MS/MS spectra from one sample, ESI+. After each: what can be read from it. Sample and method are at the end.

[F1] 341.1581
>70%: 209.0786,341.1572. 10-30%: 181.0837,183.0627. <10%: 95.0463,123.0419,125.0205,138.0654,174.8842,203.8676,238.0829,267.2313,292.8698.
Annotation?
C15H26NaO7+; most likely C15H26O7 as [M+Na]+. No structure assigned. tR 7.6 min.
Peaks: 181.0837 C8H14NaO3+; 183.0627 C7H12NaO4+; 209.0786 C9H14NaO4+; 341.1572 C15H26NaO7+ precursor

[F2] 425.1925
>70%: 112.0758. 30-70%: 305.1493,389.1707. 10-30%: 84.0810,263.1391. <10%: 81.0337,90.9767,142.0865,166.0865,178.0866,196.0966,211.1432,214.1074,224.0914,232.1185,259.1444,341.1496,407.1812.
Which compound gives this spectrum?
C20H29N2O8+; most likely C20H28N2O8 as [M+H]+. No structure assigned. tR 6.8 min.
Peaks: 81.0337 C5H5O+; 84.0810 C5H10N+; 112.0758 C6H10NO+; 196.0966 C10H14NO3+; 214.1074 C10H16NO4+; 232.1185 C10H18NO5+; 259.1444 C15H19N2O2+; 263.1391 C14H19N2O3+; 305.1493 C16H21N2O4+; 389.1707 C20H25N2O6+ loss of 2 H2O
Candidates for C20H28N2O8 [M+H]+, with the chance of each: O=C(O)C(Cc1ccccc1)NC(=O)C1CCCN1CC1(O)OC(CO)C(O)C1O (in silico): 0.09; O=C(O)C(Cc1ccccc1)NC(=O)C1CCCN1CC(=O)C(O)C(O)C(O)CO (in silico): 0.06; something else: 0.85

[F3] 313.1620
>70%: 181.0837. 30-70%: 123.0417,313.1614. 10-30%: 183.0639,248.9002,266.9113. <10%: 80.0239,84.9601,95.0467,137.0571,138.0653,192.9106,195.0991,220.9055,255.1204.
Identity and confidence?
C14H26NaO6+; most likely C14H26O6 as [M+Na]+. No structure assigned. tR 6.4 min.
Peaks: 123.0417 C5H8NaO2+; 181.0837 C8H14NaO3+; 183.0639 C7H12NaO4+; 195.0991 C9H16NaO3+; 313.1614 C14H26NaO6+ precursor

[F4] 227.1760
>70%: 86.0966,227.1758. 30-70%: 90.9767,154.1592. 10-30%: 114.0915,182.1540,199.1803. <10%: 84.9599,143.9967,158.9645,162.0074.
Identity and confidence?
C12H23N2O2+; most likely C12H22N2O2 as [M+H]+. No structure assigned. Likely class: Carboxylic acids and derivatives. tR 8.5 min.
Peaks: 86.0966 C5H12N+; 114.0915 C6H12NO+; 154.1592 C10H20N+ loss of C2H3NO2; 182.1540 C11H20NO+ loss of CH3NO; 199.1803 C11H23N2O+ loss of CO; 227.1758 C12H23N2O2+ precursor
Candidates for C12H22N2O2 [M+H]+, with the chance of each: Cyclo(L-leucyl-leucyl), CC(C)CC1NC(=O)C(CC(C)C)NC1=O: 0.44; Cyclo-(Leu-Ile), CCC(C)C1N=C(O)C(CC(C)C)N=C1O: 0.10; cyclo(L-isoleucyl-isoleucyl), CCC(C)C1NC(=O)C(C(C)CC)NC1=O: 0.06; something else: 0.40

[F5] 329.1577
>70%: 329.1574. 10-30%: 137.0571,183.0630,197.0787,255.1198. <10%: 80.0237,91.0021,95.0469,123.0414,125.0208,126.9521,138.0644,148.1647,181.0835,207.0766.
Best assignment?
C14H26NaO7+; most likely C14H26O7 as [M+Na]+. No structure assigned. tR 8.0 min.
Peaks: 91.0021 C2H3O4+; 95.0469 C4H8NaO+; 123.0414 C5H8NaO2+; 125.0208 C4H6NaO3+; 137.0571 C6H10NaO2+; 181.0835 C8H14NaO3+; 183.0630 C7H12NaO4+; 197.0787 C8H14NaO4+; 255.1198 C11H20NaO5+ loss of C3H6O2; 329.1574 C14H26NaO7+ precursor

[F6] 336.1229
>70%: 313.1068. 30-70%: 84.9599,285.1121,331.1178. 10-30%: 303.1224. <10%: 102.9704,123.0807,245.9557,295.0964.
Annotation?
Probably not a sample metabolite as such: calcium adduct ion, CaC14H22N3O4+. tR 6.5 min.

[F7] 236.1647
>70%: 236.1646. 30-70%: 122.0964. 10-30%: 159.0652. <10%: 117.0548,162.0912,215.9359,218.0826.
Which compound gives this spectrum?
C14H22NO2+; most likely C14H21NO2 as [M+H]+. No structure assigned. tR 6.5 min.
Peaks: 122.0964 C8H12N+; 236.1646 C14H22NO2+ precursor

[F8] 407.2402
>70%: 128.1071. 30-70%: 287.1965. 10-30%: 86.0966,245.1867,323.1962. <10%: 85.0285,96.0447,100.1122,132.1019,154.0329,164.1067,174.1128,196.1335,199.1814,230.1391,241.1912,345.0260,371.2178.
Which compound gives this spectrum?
Precursor loses C6H10O5 to 245.1867. Small ions: 174.1128 C8H16NO3+, 128.1071 C7H14NO+, 100.1122 C6H14N+, 86.0966 C5H12N+. Often a marker: 86.0966 (leucine or isoleucine immonium); isomers are possible. Tentative formulas, best first: C18H35N2O8+, score 0.31. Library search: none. tR 7.5 min.

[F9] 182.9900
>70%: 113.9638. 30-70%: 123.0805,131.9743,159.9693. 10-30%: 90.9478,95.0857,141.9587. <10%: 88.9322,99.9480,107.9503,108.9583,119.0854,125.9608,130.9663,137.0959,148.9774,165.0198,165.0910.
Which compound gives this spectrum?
Likely inorganic or metal-containing ion. tR 6.7 min.

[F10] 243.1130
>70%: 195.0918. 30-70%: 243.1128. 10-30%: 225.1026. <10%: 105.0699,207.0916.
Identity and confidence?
Tentatively Fusarindole C, OCCC(O)c1nccc2c1[nH]c1ccccc12 (C14H14N2O2, [M+H]+). tR 6.4 min.
Peaks: 105.0699 C8H9+; 195.0918 C13H11N2+ loss of CH4O2; 225.1026 C14H13N2O+ loss of H2O; 243.1128 C14H15N2O2+ precursor
Candidates for C14H14N2O2 [M+H]+, with the chance of each: Fusarindole C, OCCC(O)c1nccc2c1[nH]c1ccccc12: 0.67; something else: 0.33

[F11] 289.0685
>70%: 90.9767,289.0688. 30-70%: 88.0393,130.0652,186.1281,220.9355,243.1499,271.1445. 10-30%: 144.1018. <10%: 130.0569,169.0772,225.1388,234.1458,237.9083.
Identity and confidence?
Small ions: 130.0652 C9H8N+, 88.0393 C3H6NO2+. Often a marker: 130.0652 (indole methylene); isomers are possible. No formula scored well. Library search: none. tR 7.8 min.

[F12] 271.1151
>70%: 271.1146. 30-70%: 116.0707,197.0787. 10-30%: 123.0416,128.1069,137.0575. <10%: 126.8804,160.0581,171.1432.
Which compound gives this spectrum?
Small ions: 116.0707 C5H10NO2+. No formula scored well. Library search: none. tR 7.0 min.

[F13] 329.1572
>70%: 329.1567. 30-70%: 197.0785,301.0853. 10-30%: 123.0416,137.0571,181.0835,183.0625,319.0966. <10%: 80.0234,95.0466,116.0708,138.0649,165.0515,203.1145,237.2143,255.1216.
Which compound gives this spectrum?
Ion formula probably C14H26NaO7+. tR 7.1 min.
Peaks: 95.0466 C4H8NaO+; 123.0416 C5H8NaO2+; 137.0571 C6H10NaO2+; 165.0515 C7H10NaO3+; 181.0835 C8H14NaO3+; 183.0625 C7H12NaO4+; 197.0785 C8H14NaO4+; 329.1567 C14H26NaO7+ precursor

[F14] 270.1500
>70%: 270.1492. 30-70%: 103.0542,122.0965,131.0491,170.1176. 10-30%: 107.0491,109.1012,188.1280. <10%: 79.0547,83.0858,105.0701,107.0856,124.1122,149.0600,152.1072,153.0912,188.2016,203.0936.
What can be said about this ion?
C17H20NO2+; most likely C17H19NO2 as [M+H]+. No structure assigned. tR 7.2 min.
Peaks: 83.0858 C6H11+; 103.0542 C8H7+; 107.0491 C7H7O+; 109.1012 C8H13+; 122.0965 C8H12N+; 131.0491 C9H7O+; 149.0600 C9H9O2+; 152.1072 C9H14NO+; 153.0912 C9H13O2+; 170.1176 C9H16NO2+; 270.1492 C17H20NO2+ precursor

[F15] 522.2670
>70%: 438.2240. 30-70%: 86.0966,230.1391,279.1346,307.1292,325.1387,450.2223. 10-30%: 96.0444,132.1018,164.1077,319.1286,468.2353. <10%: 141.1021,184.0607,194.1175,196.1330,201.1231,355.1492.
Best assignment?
Precursor loses 3 H2O to 468.2353. Small ions: 164.1077 C10H14NO+, 96.0444 C5H6NO+, 86.0966 C5H12N+. Often a marker: 86.0966 (leucine or isoleucine immonium); isomers are possible. No formula scored well. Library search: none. tR 6.5 min.

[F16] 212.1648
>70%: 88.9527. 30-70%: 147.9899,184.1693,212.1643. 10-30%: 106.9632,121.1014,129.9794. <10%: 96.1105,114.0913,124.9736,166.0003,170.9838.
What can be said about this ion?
Ion formula probably C12H22NO2+. Much of the strong signal is not assigned to this ion. tR 9.7 min.

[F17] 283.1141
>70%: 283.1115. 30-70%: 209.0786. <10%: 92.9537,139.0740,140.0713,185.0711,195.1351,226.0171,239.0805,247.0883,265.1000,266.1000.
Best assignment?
No formula scored well. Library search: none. tR 6.6 min.

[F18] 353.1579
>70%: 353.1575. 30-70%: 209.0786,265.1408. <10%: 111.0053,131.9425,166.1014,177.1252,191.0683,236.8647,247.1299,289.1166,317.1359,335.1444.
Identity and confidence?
C16H26NaO7+; most likely C16H26O7 as [M+Na]+. No structure assigned. tR 6.6 min.
Peaks: 111.0053 C3H4NaO3+; 177.1252 C10H18NaO+; 191.0683 C9H12NaO3+; 209.0786 C9H14NaO4+; 247.1299 C13H20NaO3+; 265.1408 C13H22NaO4+ loss of C3H4O3; 353.1575 C16H26NaO7+ precursor

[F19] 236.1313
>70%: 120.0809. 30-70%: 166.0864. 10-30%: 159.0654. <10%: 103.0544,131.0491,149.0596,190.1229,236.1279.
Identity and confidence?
C13H18NO3+; most likely C13H17NO3 as [M+H]+. No structure assigned. Likely class: Carboxylic acids and derivatives. tR 8.9 min.
Peaks: 120.0809 C8H10N+; 166.0864 C9H12NO2+ loss of C4H6O; 236.1279 C13H18NO3+ precursor
Candidates for C13H17NO3 [M+H]+, with the chance of each: 2-(2-methylpropanoylamino)-3-phenylpropanoic acid, CC(C)C(=O)NC(Cc1ccccc1)C(=O)O: 0.11; Phe-C4:0, CCCC(=O)NC(Cc1ccccc1)C(=O)O: 0.06; something else: 0.83

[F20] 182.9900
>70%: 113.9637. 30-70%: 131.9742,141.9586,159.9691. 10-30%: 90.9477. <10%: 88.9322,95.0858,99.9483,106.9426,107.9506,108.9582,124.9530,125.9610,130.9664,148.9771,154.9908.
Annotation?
Likely inorganic or metal-containing ion. tR 7.1 min.

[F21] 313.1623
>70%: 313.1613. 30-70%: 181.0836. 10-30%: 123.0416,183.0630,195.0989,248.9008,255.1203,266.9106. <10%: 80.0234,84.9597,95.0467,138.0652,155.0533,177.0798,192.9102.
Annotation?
C14H26NaO6+; most likely C14H26O6 as [M+Na]+. No structure assigned. tR 7.0 min.
Peaks: 95.0467 C4H8NaO+; 123.0416 C5H8NaO2+; 181.0836 C8H14NaO3+; 183.0630 C7H12NaO4+; 195.0989 C9H16NaO3+; 255.1203 C11H20NaO5+ loss of C3H6O; 313.1613 C14H26NaO6+ precursor

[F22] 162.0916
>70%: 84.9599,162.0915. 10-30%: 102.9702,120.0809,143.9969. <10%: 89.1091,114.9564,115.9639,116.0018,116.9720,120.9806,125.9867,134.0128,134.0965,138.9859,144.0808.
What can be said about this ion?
Ion formula probably C10H12NO+. Much of the strong signal is not assigned to this ion. tR 6.2 min.

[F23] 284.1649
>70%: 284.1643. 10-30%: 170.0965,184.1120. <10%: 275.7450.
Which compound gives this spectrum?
C18H22NO2+; most likely C18H21NO2 as [M+H]+. No structure assigned. tR 9.1 min.
Peaks: 170.0965 C12H12N+; 184.1120 C13H14N+; 284.1643 C18H22NO2+ precursor

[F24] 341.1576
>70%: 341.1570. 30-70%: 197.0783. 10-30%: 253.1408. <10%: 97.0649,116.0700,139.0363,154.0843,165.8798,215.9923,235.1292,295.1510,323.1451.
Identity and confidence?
Ion formula probably C15H26NaO7+. tR 7.0 min.
Peaks: 97.0649 C6H9O+; 139.0363 C5H8NaO3+; 197.0783 C8H14NaO4+; 253.1408 C12H22NaO4+ loss of C3H4O3; 295.1510 C14H24NaO5+ loss of CH2O2; 341.1570 C15H26NaO7+ precursor

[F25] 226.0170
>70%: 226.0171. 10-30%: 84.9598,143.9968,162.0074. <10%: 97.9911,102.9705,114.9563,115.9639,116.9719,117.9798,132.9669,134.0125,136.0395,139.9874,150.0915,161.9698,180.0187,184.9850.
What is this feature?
Probably not a sample metabolite as such: calcium adduct ion, CaC3H12N3O4S+. tR 6.3 min.

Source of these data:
Acquired on: Q-Exactive
Preparation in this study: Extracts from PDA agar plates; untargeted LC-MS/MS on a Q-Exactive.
Run type: medium control
Medium: PDA agar
Title: Fusarium - Serratia Interaction
